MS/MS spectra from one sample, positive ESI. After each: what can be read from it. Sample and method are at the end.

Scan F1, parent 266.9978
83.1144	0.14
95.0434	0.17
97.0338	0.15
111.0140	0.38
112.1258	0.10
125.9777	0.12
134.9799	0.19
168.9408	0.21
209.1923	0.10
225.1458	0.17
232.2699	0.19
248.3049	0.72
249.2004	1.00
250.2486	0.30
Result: Likely inorganic or metal-containing ion. This scan alone may not settle the call. Observed at 3337 s.

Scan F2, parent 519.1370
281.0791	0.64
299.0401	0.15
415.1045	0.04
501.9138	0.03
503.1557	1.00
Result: Likely siloxane background ion. This scan alone may not settle the call. Observed at 3340 s.

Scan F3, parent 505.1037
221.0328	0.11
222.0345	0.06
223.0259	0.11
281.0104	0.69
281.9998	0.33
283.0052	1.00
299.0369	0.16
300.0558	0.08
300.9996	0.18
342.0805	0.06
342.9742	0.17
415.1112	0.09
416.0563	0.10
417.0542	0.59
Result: Likely siloxane background ion. This scan alone may not settle the call. Observed at 3343 s.

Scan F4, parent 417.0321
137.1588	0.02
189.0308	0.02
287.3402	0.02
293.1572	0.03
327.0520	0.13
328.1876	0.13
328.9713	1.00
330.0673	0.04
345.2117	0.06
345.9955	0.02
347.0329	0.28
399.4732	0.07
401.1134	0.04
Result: Likely inorganic or metal-containing ion. This scan alone may not settle the call. Observed at 3344 s.

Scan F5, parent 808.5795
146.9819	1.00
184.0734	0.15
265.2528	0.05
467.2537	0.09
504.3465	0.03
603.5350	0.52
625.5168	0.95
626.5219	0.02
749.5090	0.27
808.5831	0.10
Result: Ion formula C44H84NNaO8P+; adduct and structure open. Class: Glycerophospholipids. Observed at 3344 s.
Peak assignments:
  808.5831 = C44H84NNaO8P+ (precursor)
  749.5090 = C41H75NaO8P+ (C3H9N lost)
  467.2537 = C23H41NaO6P+
  265.2528 = C18H33O+
  146.9819 = C2H5NaO4P+

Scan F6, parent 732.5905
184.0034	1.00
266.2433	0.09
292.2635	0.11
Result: Best ion formula, uncertain: C41H83NO7P+. This scan alone may not settle the call. Observed at 3351 s.

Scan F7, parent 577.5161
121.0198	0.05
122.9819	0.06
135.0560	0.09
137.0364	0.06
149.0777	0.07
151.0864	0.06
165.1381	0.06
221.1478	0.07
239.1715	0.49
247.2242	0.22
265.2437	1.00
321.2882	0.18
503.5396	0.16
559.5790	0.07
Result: Ion formula C37H69O4+; adduct and structure open. This scan alone may not settle the call. Some main peaks are unassigned, so the spectrum may be mixed. Observed at 3359 s.

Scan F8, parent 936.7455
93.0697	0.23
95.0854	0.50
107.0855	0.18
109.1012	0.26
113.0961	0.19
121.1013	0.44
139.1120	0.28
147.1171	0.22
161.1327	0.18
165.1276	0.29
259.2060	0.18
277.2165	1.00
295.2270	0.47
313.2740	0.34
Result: Best ion formula, uncertain: C55H102NO10+. Observed at 3361 s.
Peak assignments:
  313.2740 = C19H37O3+
  295.2270 = C18H31O3+
  277.2165 = C18H29O2+
  259.2060 = C18H27O+
  165.1276 = C11H17O+
  161.1327 = C12H17+
  147.1171 = C11H15+
  139.1120 = C9H15O+
  121.1013 = C9H13+
  113.0961 = C7H13O+
  109.1012 = C8H13+
  107.0855 = C8H11+
  95.0854 = C7H11+
  93.0697 = C7H9+

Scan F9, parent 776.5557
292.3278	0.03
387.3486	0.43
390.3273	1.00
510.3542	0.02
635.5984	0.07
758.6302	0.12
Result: Tentatively the lipid PE O-40:7 (C45H78NO7P, [M+H]+). This scan alone may not settle the call. Observed at 3363 s.
Peak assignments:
  387.3486 = C23H47O4+

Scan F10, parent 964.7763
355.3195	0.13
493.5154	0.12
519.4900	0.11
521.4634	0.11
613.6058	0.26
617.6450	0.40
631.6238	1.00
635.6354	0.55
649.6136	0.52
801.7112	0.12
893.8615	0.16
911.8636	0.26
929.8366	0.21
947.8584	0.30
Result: Best ion formula, uncertain: C57H106NO10+. Class: Glycerolipids. This scan alone may not settle the call. Observed at 3368 s.
Peak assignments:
  801.7112 = C55H93O3+ (C2H13NO7 lost)
  649.6136 = C42H81O4+
  635.6354 = C42H83O3+
  355.3195 = C22H43O3+

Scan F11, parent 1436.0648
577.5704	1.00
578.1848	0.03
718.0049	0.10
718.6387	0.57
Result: Best ion formula, uncertain: C78H153N2O16P2+. This ion alone may not settle the call. Some main peaks are unassigned, so the spectrum may be mixed. Observed at 3369 s.

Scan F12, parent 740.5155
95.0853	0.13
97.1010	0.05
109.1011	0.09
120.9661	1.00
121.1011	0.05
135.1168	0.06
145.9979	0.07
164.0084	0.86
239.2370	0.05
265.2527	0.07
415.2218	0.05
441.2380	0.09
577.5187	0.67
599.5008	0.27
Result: Ion formula C39H76NNaO8P+; adduct and structure open. Class: Glycerophospholipids. Observed at 3369 s.
Peak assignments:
  599.5008 = C37H68NaO4+ (C2H8NO4P lost)
  441.2380 = C21H39NaO6P+
  415.2218 = C19H37NaO6P+
  265.2527 = C18H33O+
  239.2370 = C16H31O+
  164.0084 = C2H8NNaO4P+
  145.9979 = C2H6NNaO3P+
  135.1168 = C10H15+
  121.1011 = C9H13+
  109.1011 = C8H13+
  97.1010 = C7H13+
  95.0853 = C7H11+

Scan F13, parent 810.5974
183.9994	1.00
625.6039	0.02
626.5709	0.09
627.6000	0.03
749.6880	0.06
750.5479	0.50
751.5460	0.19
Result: Best ion formula, uncertain: C46H85NO8P+. This scan alone may not settle the call. Observed at 3377 s.

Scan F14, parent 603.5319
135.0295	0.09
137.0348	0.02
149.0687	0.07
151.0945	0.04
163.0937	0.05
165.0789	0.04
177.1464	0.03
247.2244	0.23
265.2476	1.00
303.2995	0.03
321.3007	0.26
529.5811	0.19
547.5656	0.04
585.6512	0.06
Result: Ion formula C39H71O4+; adduct and structure open. This scan alone may not settle the call. Some main peaks are unassigned, so the spectrum may be mixed. Observed at 3379 s.

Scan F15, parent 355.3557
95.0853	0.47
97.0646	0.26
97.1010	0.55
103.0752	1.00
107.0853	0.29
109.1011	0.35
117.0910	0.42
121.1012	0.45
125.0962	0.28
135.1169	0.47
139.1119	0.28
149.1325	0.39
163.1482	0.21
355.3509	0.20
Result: [M+H]+ of C23H46O2; a weak lead is Methyl behenate, CCCCCCCCCCCCCCCCCCCCCC(=O)OC or something close to it. Class: Fatty Acyls. Observed at 3389 s.
Peak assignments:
  163.1482 = C12H19+ (C11H28O2 lost)
  149.1325 = C11H17+
  139.1119 = C9H15O+
  135.1169 = C10H15+
  125.0962 = C8H13O+
  121.1012 = C9H13+
  117.0910 = C6H13O2+
  109.1011 = C8H13+
  107.0853 = C8H11+
  103.0752 = C5H11O2+
  97.1010 = C7H13+
  97.0646 = C6H9O+
  95.0853 = C7H11+
Ranked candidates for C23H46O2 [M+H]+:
  0.41 Methyl behenate, CCCCCCCCCCCCCCCCCCCCCC(=O)OC
  0.59 none of these

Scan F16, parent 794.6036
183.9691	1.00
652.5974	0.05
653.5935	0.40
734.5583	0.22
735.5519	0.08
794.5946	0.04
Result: Best ion formula, uncertain: C46H85NO7P+. This scan alone may not settle the call. Some main peaks are unassigned, so the spectrum may be mixed. Observed at 3391 s.

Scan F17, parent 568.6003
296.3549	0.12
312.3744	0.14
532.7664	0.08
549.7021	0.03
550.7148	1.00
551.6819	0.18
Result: Likely inorganic or metal-containing ion. Observed at 3393 s.

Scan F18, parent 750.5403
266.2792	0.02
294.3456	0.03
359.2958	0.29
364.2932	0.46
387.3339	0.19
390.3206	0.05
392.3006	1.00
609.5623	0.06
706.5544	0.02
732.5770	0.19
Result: Best ion formula, uncertain: C43H77NO7P+. Observed at 3395 s.

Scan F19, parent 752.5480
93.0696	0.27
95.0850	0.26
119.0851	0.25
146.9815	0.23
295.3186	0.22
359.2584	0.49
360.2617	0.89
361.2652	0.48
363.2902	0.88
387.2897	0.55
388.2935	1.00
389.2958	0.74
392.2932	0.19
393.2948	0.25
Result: Best ion formula, uncertain: C43H77NO7P+. The selected precursor is its M+2 isotope peak. Observed at 3398 s.

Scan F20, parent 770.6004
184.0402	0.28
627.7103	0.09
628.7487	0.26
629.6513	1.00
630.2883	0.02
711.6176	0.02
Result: Best ion formula, uncertain: C44H85NO7P+. This scan alone may not settle the call. Observed at 3402 s.

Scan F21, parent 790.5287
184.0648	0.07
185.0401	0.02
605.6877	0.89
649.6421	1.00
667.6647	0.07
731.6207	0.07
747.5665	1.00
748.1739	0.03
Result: Best ion formula, uncertain: C43H78NNaO8P+. This scan alone may not settle the call. Some main peaks are unassigned, so the spectrum may be mixed. Observed at 3406 s.

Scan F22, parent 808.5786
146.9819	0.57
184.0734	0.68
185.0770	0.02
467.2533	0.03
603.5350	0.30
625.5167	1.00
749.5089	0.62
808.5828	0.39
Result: Best ion formula, uncertain: C44H84NNaO8P+. Class: Glycerophospholipids. Observed at 3407 s.
Peak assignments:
  808.5828 = C44H84NNaO8P+ (precursor)
  749.5089 = C41H75NaO8P+ (C3H9N lost)
  146.9819 = C2H5NaO4P+

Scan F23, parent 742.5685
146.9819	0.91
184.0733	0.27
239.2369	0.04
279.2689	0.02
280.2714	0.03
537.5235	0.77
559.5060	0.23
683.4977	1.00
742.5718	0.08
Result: Best ion formula, uncertain: C40H82NNaO7P+. Class: Glycerophospholipids. Observed at 3425 s.
Peak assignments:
  742.5718 = C40H82NNaO7P+ (precursor)
  683.4977 = C37H73NaO7P+ (C3H9N lost)
  559.5060 = C35H68NaO3+ (C5H14NO4P lost)
  537.5235 = C35H69O3+
  146.9819 = C2H5NaO4P+

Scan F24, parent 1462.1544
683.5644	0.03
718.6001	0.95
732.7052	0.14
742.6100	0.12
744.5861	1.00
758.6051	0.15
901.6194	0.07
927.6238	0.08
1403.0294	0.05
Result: Best ion formula, uncertain: C80H164N2NaO14P2+. This ion alone may not settle the call. Some main peaks are unassigned, so the spectrum may be mixed. Observed at 3437 s.

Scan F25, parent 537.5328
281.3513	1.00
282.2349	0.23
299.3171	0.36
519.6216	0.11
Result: Best ion formula, uncertain: C34H69N2O2+. This scan alone may not settle the call. Some main peaks are unassigned, so the spectrum may be mixed. Observed at 3438 s.

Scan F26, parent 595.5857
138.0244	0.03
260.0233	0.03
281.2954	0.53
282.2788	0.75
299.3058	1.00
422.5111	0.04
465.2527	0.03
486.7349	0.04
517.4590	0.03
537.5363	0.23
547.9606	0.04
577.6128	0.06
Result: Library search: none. Formula candidates: C36H75N4O2+ 0.27. Observed at 3438 s.

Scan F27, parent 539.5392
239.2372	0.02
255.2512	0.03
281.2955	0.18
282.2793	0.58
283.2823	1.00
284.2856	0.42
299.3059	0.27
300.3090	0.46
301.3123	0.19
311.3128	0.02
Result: Best ion formula, uncertain: C34H69N2O2+. The selected precursor is its M+2 isotope peak. Observed at 3444 s.

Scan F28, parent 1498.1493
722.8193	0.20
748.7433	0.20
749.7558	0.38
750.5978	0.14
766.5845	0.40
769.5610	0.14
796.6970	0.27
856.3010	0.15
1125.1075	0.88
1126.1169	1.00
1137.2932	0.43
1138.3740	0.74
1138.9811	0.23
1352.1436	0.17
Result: Best ion formula, uncertain: C82H164NO17P2+. The selected precursor is its M+1 isotope peak. Observed at 3446 s.

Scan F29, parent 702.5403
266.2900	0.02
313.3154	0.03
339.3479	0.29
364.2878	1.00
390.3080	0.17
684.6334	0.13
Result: Best ion formula, uncertain: C39H77NO7P+. This scan alone may not settle the call. Observed at 3450 s.

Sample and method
Species: Homo sapiens
Mass spectrometer: LTQ Orbitrap Velos
Study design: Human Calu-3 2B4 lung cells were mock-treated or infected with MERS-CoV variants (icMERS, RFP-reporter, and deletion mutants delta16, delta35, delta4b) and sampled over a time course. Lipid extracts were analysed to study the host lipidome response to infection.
Method: lipidomics, positive mode
Time: 18 hours
Material: Calu-3 2B4 cells
Treatment: MERS-CoV delta35 mutant infection
Project: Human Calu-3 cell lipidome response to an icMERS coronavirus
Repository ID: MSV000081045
